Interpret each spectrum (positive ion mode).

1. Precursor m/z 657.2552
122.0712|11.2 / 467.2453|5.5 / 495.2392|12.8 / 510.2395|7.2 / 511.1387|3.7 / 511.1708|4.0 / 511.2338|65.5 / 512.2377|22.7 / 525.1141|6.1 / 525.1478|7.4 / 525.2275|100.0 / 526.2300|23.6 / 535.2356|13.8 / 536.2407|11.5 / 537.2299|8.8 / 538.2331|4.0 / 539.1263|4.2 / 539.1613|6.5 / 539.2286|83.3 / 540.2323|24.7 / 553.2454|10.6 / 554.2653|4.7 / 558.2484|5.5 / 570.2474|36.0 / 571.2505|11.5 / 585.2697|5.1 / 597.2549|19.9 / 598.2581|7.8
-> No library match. Candidate ion formulas, none certain: C35H37N4O9+ (88% of fragment height). Small ions: 122.0712 C6H8N3+. Eluted at 964 s.

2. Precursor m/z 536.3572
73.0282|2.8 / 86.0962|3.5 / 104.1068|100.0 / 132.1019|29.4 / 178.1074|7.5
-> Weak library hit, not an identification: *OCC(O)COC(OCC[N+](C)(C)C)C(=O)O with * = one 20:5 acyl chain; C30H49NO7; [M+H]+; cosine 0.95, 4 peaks. Candidate ion formulas, none certain: C30H50NO7+ (95% of fragment height). Top candidate: [M+H]+ of C30H49NO7. Assuming C30H50NO7+: peaks explained: 178.1074 C7H16NO4+, 132.1019 C6H14NO2+, 104.1068 C5H14NO+. Eluted at 967 s.

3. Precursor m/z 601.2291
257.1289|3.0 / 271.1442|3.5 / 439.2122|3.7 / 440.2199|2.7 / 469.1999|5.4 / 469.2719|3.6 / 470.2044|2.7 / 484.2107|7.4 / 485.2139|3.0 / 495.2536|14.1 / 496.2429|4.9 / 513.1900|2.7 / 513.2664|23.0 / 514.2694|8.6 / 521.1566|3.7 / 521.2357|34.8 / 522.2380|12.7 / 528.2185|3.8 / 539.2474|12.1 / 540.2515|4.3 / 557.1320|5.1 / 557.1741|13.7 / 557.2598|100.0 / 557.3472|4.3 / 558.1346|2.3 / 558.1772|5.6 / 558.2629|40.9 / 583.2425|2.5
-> Tentative composition C32H33N4O8+. This scan alone may not settle the call. Some main peaks are unassigned, so the spectrum may be mixed. Eluted at 968 s.

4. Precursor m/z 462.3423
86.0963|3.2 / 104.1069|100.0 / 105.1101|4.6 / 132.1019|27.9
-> [M+H]+ of C24H47NO7; a weak lead is LDGCC 14:0, CCCCCCCCCCCCCC(=O)OCC(O)COC(OCC[N+](C)(C)C)C(=O)[O-] or something close to it. Estimated probability 0.63. Eluted at 974 s.
Chance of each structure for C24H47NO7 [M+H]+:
LDGCC 14:0, CCCCCCCCCCCCCC(=O)OCC(O)COC(OCC[N+](C)(C)C)C(=O)[O-], p=0.63
other, p=0.37
Annotated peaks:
104.1069 = C5H14NO+
132.1019 = C6H14NO2+

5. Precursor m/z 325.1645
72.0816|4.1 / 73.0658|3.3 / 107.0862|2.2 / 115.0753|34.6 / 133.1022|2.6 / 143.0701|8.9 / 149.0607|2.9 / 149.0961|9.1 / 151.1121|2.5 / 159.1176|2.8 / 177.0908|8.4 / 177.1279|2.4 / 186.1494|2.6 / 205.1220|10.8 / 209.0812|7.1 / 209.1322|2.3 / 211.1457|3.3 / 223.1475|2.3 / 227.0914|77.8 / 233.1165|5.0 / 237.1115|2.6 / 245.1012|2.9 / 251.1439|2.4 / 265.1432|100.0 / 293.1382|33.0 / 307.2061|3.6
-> Ion C17H25O6+, likely [M+H]+ of C17H24O6; structure open. Estimated probability 0.88. Eluted at 978 s.
Annotated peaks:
115.0753 = C6H11O2+
143.0701 = C7H11O3+
149.0961 = C10H13O+
177.0908 = C11H13O2+
205.1220 = C13H17O2+
209.0812 = C11H13O4+
227.0914 = C11H15O5+ (loss of C6H10O)
233.1165 = C14H17O3+ (loss of C3H8O3)
265.1432 = C15H21O4+ (loss of C2H4O2)
293.1382 = C16H21O5+ (loss of CH4O)

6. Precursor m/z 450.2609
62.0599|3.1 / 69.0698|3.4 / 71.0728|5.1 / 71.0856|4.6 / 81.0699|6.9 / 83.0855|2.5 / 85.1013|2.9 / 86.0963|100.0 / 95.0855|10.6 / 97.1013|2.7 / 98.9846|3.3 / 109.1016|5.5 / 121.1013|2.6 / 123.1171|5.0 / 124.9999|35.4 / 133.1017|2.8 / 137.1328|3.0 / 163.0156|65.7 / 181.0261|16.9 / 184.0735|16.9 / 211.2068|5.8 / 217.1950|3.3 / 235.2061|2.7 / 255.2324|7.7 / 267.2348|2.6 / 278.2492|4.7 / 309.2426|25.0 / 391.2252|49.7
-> Tentative composition C21H41NO7P+. Estimated probability 0.61. Eluted at 981 s.
Annotated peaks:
71.0856 = C5H11+
81.0699 = C6H9+
86.0963 = C5H12N+
95.0855 = C7H11+
109.1016 = C8H13+
123.1171 = C9H15+
124.9999 = C2H6O4P+
163.0156 = C5H8O4P+
181.0261 = C5H10O5P+
184.0735 = C5H15NO4P+
255.2324 = C16H31O2+
309.2426 = C19H33O3+
391.2252 = C19H36O6P+ (loss of C2H5NO)

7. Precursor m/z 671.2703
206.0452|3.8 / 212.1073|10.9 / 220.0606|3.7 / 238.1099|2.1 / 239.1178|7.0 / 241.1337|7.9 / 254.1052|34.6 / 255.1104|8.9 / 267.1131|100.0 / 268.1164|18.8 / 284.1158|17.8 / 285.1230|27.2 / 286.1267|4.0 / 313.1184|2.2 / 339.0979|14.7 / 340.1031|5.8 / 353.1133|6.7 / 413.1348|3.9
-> Tentative composition C36H39N4O9+. Estimated probability 0.58. Eluted at 989 s.
Annotated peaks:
212.1073 = C14H14NO+
239.1178 = C15H15N2O+
241.1337 = C15H17N2O+
254.1052 = C15H14N2O2+•
267.1131 = C16H15N2O2+
284.1158 = C16H16N2O3+•
285.1230 = C16H17N2O3+
339.0979 = C18H15N2O5+
353.1133 = C19H17N2O5+

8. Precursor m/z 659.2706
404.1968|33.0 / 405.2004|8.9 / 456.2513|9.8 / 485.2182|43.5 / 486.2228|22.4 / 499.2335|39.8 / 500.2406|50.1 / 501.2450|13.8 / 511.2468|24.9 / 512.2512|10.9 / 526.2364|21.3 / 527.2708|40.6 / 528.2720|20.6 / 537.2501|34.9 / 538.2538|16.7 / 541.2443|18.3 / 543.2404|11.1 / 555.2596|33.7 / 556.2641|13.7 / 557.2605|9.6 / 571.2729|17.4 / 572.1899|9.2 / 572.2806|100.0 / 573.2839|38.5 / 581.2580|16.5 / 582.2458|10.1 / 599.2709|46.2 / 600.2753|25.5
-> Ion C35H39N4O9+, likely [M+H]+ of C35H38N4O9; structure open. This scan alone may not settle the call. Estimated probability 0.71. Eluted at 990 s.
Annotated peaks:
404.1968 = C24H26N3O3+
486.2228 = C25H32N3O7+
511.2468 = C33H35O5+
528.2720 = C31H36N4O4+•
537.2501 = C32H33N4O4+
543.2404 = C34H31N4O3+
582.2458 = C30H36N3O9+ (loss of C5H3N)

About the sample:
Source given for the study: environmental samples
Instrument: Q Exactive
Preparation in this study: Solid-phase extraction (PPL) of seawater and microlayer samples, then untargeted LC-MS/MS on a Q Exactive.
Extract: solid-phase extraction (PPL)
Setting: seaspray mesocosm
Material: total organic matter
Dataset: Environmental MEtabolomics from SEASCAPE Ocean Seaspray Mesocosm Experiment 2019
